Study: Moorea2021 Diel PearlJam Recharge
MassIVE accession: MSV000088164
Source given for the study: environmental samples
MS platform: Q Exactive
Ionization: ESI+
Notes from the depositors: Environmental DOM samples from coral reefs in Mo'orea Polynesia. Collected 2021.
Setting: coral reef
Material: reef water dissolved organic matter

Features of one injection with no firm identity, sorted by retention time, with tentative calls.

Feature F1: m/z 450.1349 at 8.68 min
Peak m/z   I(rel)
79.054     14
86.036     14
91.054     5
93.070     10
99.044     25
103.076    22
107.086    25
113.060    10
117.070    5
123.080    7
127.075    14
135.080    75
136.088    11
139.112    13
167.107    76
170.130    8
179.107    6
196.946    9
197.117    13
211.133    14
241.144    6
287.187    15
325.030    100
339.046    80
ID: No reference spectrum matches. No formula scored well. By mass alone: 167.107 C10H15O2+, 139.112 C9H15O+, 135.080 C9H11O+, 127.075 C7H11O2+, 123.080 C8H11O+, 117.070 C9H9+, 113.060 C6H9O2+, 107.086 C8H11+, 103.076 C5H11O2+, 99.044 C5H7O2+, 93.070 C7H9+, 91.054 C7H7+, 79.054 C6H7+.

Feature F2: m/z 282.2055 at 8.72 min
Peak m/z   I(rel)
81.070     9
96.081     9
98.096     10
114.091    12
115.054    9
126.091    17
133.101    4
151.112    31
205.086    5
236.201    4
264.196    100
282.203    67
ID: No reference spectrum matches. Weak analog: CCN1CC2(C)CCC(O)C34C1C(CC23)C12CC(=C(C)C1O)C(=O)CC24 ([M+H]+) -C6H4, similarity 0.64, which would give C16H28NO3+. No formula scored well. Losses from the precursor: H2O to 264.196. By mass alone: 151.112 C10H15O+, 126.091 C7H12NO+, 114.091 C6H12NO+, 98.096 C6H12N+, 96.081 C6H10N+, 81.070 C6H9+.

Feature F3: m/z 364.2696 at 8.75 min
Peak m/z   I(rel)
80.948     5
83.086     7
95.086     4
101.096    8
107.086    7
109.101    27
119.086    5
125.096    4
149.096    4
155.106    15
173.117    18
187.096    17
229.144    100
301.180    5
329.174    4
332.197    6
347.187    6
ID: Likely formula C18H34O6 ([M+NH4]+, ion C18H38NO6+). Some main peaks are unassigned, so the spectrum may be mixed.

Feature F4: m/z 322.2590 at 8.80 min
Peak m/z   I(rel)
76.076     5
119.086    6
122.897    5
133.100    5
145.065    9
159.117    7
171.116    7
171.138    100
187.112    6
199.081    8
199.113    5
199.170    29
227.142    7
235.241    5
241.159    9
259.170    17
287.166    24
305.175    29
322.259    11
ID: [M+NH4]+ of C16H32O5; best candidate, uncertain: 2-[2-(2-ethoxyethoxy)ethoxy]ethyl octanoate, CCCCCCCC(=O)OCCOCCOCCOCC. Class: Fatty Acyls.
Candidates for C16H32O5 [M+NH4]+, with the chance of each: 2-[2-(2-ethoxyethoxy)ethoxy]ethyl octanoate, CCCCCCCC(=O)OCCOCCOCCOCC: 0.58; 2-[2-(2-ethoxyethoxy)ethoxy]ethyl 2-ethylhexanoate, CCCCC(CC)C(=O)OCCOCCOCCOCC: 0.07; 2-[2-(2-hydroxyethoxy)ethoxy]ethyl decanoate, CCCCCCCCCC(=O)OCCOCCOCCO: 0.04; something else: 0.31
Fragment ions: 322.259 C16H36NO5+ (precursor); 171.138 C10H19O2+; 159.117 C12H15+; 133.100 C10H13+; 119.086 C9H11+

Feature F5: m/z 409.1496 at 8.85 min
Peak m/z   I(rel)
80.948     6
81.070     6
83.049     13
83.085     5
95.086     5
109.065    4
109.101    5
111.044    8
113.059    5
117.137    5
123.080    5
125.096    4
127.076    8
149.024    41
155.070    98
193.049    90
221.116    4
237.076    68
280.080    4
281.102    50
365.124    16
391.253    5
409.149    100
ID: Tentatively O=C1CCCCC(=O)OCCOC(=O)c2ccccc2C(=O)OCCOCCO1 or a related isomer (C20H24O9, [M+H]+). Class: Carboxylic acids and derivatives.
Candidates for C20H24O9 [M+H]+, with the chance of each: O=C1CCCCC(=O)OCCOC(=O)c2ccccc2C(=O)OCCOCCO1: 0.13; O=C1CCCCC(=O)OCCOC(=O)c2cccc(c2)C(=O)OCCOCCO1: 0.11; something else: 0.76
Fragment ions: 409.149 C20H25O9+ (precursor); 365.124 C18H21O8+ (C2H4O lost); 281.102 C14H17O6+; 237.076 C12H13O5+; 221.116 C13H17O3+; 193.049 C10H9O4+; 155.070 C8H11O3+; 149.024 C8H5O3+; 127.076 C7H11O2+; 125.096 C8H13O+; 123.080 C8H11O+; 113.059 C6H9O2+; 111.044 C6H7O2+; 109.101 C8H13+; 109.065 C7H9O+; 95.086 C7H11+; 83.085 C6H11+; 83.049 C5H7O+; 81.070 C6H9+

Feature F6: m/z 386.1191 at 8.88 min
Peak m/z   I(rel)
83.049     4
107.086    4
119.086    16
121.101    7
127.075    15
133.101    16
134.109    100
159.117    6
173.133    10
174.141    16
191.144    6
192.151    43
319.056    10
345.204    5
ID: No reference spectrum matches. Ranked ion formulas (unconfirmed): C15H20N3O9+ (93% of fragment height). By mass alone: 173.133 C13H17+, 159.117 C12H15+, 133.101 C10H13+, 127.075 C7H11O2+, 121.101 C9H13+, 119.086 C9H11+.

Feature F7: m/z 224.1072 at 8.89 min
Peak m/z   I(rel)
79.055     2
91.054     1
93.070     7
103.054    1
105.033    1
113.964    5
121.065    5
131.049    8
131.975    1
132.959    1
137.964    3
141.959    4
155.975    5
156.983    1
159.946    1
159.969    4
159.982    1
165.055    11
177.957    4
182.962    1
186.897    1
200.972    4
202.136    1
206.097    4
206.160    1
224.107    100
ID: Tentative composition C15H14NO+.

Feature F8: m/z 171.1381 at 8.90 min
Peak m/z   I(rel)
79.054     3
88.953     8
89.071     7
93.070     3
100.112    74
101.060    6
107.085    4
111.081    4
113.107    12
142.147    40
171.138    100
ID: Likely formula C10H18O2 ([M+H]+, ion C10H19O2+). Some main peaks are unassigned, so the spectrum may be mixed.
